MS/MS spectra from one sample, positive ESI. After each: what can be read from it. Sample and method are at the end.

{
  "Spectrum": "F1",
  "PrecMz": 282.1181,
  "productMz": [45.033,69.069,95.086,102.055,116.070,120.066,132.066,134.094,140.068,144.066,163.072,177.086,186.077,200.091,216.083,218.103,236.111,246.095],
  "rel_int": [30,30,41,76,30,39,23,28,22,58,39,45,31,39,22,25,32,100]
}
C10H20NO8+; most likely C10H19NO8 as [M+H]+. No structure assigned. (p = 0.82).
Annotated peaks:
45.033 C2H5O+
69.069 C5H9+
95.086 C7H11+
102.055 C4H8NO2+
116.070 C5H10NO2+
120.066 C4H10NO3+
132.066 C5H10NO3+
144.066 C6H10NO3+
186.077 C8H12NO4+ (C2H8O4 lost)
200.091 C9H14NO4+ (CH6O4 lost)
218.103 C9H16NO5+ (CH2O2 + H2O lost)
236.111 C9H18NO6+ (CH2O2 lost)
246.095 C10H16NO6+ (2 H2O lost)

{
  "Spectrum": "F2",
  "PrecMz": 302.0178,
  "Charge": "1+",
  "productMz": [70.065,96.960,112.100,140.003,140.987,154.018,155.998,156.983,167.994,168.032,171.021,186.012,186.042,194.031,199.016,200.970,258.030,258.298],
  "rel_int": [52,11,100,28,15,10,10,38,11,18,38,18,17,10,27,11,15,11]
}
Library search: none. Formula: undetermined. Neutral losses: CO2 to 258.030. Low-mass fragments fit 70.065 C4H8N+.

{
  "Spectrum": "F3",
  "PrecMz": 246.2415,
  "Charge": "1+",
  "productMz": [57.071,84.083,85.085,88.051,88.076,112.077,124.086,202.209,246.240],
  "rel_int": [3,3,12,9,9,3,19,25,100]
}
Best ion formula, uncertain: C14H32NO2+.

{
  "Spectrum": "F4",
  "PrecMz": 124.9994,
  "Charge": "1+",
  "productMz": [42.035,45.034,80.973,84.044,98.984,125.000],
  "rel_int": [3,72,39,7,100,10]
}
C2H6O4P+; most likely C2H5O4P as [M+H]+. No structure assigned. (p = 0.74).
Chance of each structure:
O=P1(O)OCCO1 as [M+H]+ (0.39)
2-Hydroxyethyl phosphate, O=P(O)(O)OCCO as [M+H-H2O]+ (0.08)
not listed (0.53)
Annotated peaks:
45.034 C2H5O+ (HPO3 lost)
80.973 H2O3P+ (C2H4O lost)
98.984 H4O4P+ (C2H2 lost)
125.000 C2H6O4P+ precursor

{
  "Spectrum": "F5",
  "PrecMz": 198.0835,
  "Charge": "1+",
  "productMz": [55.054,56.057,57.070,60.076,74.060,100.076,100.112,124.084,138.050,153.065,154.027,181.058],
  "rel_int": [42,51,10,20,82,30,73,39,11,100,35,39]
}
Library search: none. Formula: undetermined. Neutral losses: NH3 to 181.058, C2H2O3 to 124.084. Low-mass fragments fit 74.060 C3H8NO+.

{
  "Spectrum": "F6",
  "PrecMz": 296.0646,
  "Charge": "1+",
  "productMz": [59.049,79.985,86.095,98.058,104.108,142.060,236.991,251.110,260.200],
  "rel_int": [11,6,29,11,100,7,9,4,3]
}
[M+K]+ of C8H20NO6P, probably Glycero-3-phosphocholine, C[N+](C)(C)CCOP(=O)([O-])OCC(O)CO. (p = 0.84).
Chance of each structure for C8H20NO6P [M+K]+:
Glycero-3-phosphocholine, C[N+](C)(C)CCOP(=O)([O-])OCC(O)CO (0.84)
not listed (0.16)
Annotated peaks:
59.049 C3H7O+
86.095 C5H12N+
104.108 C5H14NO+ choline
236.991 C5H11KO6P+ (C3H9N lost)

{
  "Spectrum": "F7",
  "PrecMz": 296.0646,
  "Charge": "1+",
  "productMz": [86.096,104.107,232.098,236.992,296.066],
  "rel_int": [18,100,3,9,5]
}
[M+K]+ of C8H20NO6P, probably Glycero-3-phosphocholine, C[N+](C)(C)CCOP(=O)([O-])OCC(O)CO. (p = 0.87).
Chance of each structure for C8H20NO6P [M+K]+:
Glycero-3-phosphocholine, C[N+](C)(C)CCOP(=O)([O-])OCC(O)CO (0.87)
not listed (0.13)
Annotated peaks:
86.096 C5H12N+
104.107 C5H14NO+ choline
236.992 C5H11KO6P+ (C3H9N lost)
296.066 C8H20KNO6P+ precursor

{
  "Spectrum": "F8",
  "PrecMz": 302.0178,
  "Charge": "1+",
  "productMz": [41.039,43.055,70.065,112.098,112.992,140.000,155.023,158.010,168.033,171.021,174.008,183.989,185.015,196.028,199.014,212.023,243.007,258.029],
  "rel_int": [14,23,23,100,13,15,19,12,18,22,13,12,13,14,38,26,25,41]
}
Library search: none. Formula: undetermined. Neutral losses: CO2 to 258.029. Low-mass fragments fit 70.065 C4H8N+, 43.055 C3H7+, 41.039 C3H5+.

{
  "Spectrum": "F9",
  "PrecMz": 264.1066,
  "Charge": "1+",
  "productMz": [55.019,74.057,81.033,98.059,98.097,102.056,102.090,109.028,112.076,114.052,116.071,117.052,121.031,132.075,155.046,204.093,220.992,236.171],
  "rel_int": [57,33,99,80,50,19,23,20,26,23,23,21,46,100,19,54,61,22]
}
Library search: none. Formula: undetermined. Neutral losses: C6H10O5 to 102.056. Low-mass fragments fit 116.071 C5H10NO2+, 102.056 C4H8NO2+, 98.097 C6H12N+, 55.019 C3H3O+.

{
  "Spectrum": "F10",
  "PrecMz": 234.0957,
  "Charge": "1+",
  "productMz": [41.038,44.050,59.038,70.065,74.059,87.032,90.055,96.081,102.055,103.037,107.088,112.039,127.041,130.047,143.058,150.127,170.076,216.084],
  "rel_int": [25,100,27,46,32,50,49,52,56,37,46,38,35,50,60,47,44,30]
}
Best ion formula, uncertain: C9H16NO6+. (p = 0.81).
Annotated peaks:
41.038 C3H5+
44.050 C2H6N+
70.065 C4H8N+
74.059 C3H8NO+
90.055 C3H8NO2+
96.081 C6H10N+
102.055 C4H8NO2+
112.039 C5H6NO2+

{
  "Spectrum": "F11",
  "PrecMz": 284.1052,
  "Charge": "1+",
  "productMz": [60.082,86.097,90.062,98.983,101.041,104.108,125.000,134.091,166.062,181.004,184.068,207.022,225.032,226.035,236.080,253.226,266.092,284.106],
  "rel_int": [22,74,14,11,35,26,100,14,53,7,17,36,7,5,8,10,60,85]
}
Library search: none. Candidate ion formulas, none certain: C13H19NO4P+, score 0.65. The first would be C13H18NO4P as [M+H]+. Assuming C13H19NO4P+: fragments: 266.092 C13H17NO3P+, 225.032 C10H10O4P+, 207.022 C10H8O3P+, 181.004 C8H6O3P+, 166.062 C5H13NO3P+, 125.000 C2H6O4P+, 104.108 C5H14NO+, 98.983 H4O4P+, 86.097 C5H12N+, 60.082 C3H10N+.

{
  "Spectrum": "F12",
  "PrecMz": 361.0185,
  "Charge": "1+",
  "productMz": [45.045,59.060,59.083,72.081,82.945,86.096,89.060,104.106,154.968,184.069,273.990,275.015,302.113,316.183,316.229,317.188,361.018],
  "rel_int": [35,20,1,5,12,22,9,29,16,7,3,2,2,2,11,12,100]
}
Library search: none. Candidate ion formulas, none certain: C10H15KN2O8P+, score 0.20. Low-mass fragments fit 104.106 C5H14NO+, 89.060 C4H9O2+, 86.096 C5H12N+, 72.081 C4H10N+, 59.060 C2H7N2+.

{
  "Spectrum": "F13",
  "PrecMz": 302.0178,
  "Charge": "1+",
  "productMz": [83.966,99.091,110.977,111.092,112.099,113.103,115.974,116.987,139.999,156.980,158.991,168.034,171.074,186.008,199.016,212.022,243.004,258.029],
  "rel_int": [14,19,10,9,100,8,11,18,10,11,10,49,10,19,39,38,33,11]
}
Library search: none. Formula: undetermined. Neutral losses: CO2 to 258.029. Low-mass fragments fit 99.091 C5H11N2+.

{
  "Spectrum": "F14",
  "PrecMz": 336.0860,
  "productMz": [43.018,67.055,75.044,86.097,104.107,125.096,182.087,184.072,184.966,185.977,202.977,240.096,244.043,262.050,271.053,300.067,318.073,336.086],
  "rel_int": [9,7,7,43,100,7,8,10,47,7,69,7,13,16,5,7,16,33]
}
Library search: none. Candidate ion formulas, none certain: C11H18N3O7S+, score 0.21. Low-mass fragments fit 104.107 C5H14NO+, 86.097 C5H12N+, 75.044 C3H7O2+, 67.055 C5H7+, 43.018 C2H3O+.

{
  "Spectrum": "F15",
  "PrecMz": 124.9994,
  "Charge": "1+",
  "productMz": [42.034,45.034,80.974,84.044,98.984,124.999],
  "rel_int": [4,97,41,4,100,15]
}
C2H6O4P+; most likely C2H5O4P as [M+H]+. No structure assigned. (p = 0.74).
Chance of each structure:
O=P1(O)OCCO1 as [M+H]+ (0.39)
2-Hydroxyethyl phosphate, O=P(O)(O)OCCO as [M+H-H2O]+ (0.08)
not listed (0.53)
Annotated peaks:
45.034 C2H5O+ (HPO3 lost)
80.974 H2O3P+ (C2H4O lost)
98.984 H4O4P+ (C2H2 lost)
124.999 C2H6O4P+ precursor

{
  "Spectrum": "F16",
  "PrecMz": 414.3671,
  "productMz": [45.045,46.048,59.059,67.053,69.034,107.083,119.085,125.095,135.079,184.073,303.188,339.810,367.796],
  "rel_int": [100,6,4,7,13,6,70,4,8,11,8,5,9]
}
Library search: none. Candidate ion formulas, none certain: C23H48N3O3+, score 0.58. The first would be C23H47N3O3 as [M+H]+. Assuming C23H48N3O3+: fragments: 119.085 C9H11+, 107.083 C3H11N2O2+, 69.034 C4H5O+, 67.053 C5H7+, 59.059 C2H7N2+.

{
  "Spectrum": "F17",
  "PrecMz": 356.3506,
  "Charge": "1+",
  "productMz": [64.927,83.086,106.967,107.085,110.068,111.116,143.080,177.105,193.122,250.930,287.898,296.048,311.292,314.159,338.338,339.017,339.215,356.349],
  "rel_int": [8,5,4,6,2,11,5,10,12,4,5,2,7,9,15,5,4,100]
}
Ion formula C22H46NO2+; adduct and structure open.

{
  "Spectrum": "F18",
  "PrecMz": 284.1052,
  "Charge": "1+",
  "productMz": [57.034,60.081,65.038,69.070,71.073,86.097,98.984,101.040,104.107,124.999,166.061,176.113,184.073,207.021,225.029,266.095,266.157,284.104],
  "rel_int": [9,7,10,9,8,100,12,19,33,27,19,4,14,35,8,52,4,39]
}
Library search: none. Candidate ion formulas, none certain: C13H19NO4P+, score 0.47. Neutral losses: H2O to 266.095. Low-mass fragments fit 104.107 C5H14NO+, 86.097 C5H12N+, 69.070 C5H9+, 60.081 C3H10N+, 57.034 C3H5O+.

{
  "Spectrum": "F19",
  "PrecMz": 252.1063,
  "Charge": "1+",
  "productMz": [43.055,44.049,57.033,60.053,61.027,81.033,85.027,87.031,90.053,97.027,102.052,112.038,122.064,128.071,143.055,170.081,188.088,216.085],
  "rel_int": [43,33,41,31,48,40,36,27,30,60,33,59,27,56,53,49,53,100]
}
C9H18NO7+; most likely C9H17NO7 as [M+H]+. No structure assigned. A better scan would help confirm this. (p = 0.93).
Chance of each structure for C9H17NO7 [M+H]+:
N-(1-Deoxy-1-fructosyl)alanine, CC(NCC1(O)OC(CO)C(O)C1O)C(=O)O (0.06)
N-(1-deoxy-fructopyranos-1-yl)-alanine betaine, CC(NCC1(O)OCC(O)C(O)C1O)C(=O)O (0.04)
not listed (0.90)
Annotated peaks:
43.055 C3H7+
44.049 C2H6N+
57.033 C3H5O+
61.027 C2H5O2+
81.033 C5H5O+
85.027 C4H5O2+
90.053 C3H8NO2+
97.027 C5H5O2+
112.038 C5H6NO2+
128.071 C6H10NO2+
170.081 C8H12NO3+ (CH6O4 lost)
216.085 C9H14NO5+ (2 H2O lost)

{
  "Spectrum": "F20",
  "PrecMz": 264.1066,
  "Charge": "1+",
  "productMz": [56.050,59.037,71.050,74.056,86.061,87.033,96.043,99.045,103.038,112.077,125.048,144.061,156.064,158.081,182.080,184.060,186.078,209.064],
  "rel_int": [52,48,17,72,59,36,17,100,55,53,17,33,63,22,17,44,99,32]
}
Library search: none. Formula: undetermined. Low-mass fragments fit 103.038 C4H7O3+, 86.061 C4H8NO+, 56.050 C3H6N+.

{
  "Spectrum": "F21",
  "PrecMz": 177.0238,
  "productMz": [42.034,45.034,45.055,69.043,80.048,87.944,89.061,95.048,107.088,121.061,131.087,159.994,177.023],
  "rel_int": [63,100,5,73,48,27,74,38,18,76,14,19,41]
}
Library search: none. Formula: undetermined. Low-mass fragments fit 89.061 C4H9O2+, 69.043 C3H5N2+.

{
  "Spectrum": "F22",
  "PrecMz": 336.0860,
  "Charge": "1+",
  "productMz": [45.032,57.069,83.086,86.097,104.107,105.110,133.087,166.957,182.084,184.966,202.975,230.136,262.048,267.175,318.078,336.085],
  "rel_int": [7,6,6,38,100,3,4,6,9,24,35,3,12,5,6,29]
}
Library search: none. Formula: undetermined. Low-mass fragments fit 104.107 C5H14NO+, 86.097 C5H12N+, 83.086 C6H11+, 57.069 C4H9+, 45.032 C2H5O+.

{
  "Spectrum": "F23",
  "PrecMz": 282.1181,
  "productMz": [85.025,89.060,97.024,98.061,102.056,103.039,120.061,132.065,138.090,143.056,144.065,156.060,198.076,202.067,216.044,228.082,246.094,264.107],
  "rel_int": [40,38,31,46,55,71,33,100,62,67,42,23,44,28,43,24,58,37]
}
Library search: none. Formula: undetermined. Neutral losses: H2O to 264.107, C6H12O6 to 102.056. Low-mass fragments fit 132.065 C5H10NO3+, 103.039 C4H7O3+, 102.056 C4H8NO2+, 89.060 C4H9O2+.

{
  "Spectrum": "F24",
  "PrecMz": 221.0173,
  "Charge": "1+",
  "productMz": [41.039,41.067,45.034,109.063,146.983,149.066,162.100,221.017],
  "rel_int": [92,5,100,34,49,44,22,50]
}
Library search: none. Candidate ion formulas, none certain: C5H11NaO6P+, score 0.48. Low-mass fragments fit 41.039 C3H5+.

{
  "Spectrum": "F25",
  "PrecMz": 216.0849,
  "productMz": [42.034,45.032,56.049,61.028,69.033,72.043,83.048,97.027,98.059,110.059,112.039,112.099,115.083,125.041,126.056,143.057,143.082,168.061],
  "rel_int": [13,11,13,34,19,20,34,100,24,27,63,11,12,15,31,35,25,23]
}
Ion formula C9H14NO5+; adduct and structure open. A better scan would help confirm this. (p = 0.96).
Annotated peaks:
42.034 C2H4N+
45.032 C2H5O+
56.049 C3H6N+
61.028 C2H5O2+
69.033 C4H5O+
72.043 C3H6NO+
83.048 C5H7O+
97.027 C5H5O2+
98.059 C5H8NO+
110.059 C6H8NO+
112.039 C5H6NO2+
126.056 C6H8NO2+ (C3H6O3 lost)

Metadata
Species: Homo sapiens
Instrument: 6545 Q-TOF LC/MS
Data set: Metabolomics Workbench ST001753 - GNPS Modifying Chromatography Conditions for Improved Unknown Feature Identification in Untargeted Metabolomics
